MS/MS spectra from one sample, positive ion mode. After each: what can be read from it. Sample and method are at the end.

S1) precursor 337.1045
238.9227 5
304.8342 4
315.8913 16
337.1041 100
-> The ion is C18H18NaO5+. Another ion of the same compound would help confirm this. Elutes at 516 s.

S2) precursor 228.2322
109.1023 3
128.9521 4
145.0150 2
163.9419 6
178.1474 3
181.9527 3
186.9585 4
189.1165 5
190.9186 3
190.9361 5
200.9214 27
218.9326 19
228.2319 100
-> Likely inorganic or metal-containing ion. A better scan would help confirm this. (p = 0.78). Elutes at 527 s.

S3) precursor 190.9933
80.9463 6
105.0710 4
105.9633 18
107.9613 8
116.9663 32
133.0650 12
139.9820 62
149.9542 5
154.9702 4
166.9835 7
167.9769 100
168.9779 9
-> Likely inorganic or metal-containing ion. (p = 0.80). Elutes at 520 s.

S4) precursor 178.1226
88.0227 3
91.0556 15
98.9846 5
119.0493 50 C8H7O+
120.0542 5
121.0661 2 C8H9O+
131.9758 3
132.9710 3
147.0441 8
154.9436 2
155.9748 5
161.0597 5
172.9524 7
174.9875 3
178.1225 100 precursor
-> Tentative composition C11H16NO+. A better scan would help confirm this. (p = 0.85). Elutes at 531 s.

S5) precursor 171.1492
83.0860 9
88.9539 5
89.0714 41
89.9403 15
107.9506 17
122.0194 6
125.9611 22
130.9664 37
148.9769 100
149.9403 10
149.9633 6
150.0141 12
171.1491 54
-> Tentative composition C9H19N2O+. The call may need more than this one scan. Much of the strong signal is not assigned to this ion. Elutes at 523 s.

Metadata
Organism: Homo sapiens
MS platform: Q Exactive
Preparation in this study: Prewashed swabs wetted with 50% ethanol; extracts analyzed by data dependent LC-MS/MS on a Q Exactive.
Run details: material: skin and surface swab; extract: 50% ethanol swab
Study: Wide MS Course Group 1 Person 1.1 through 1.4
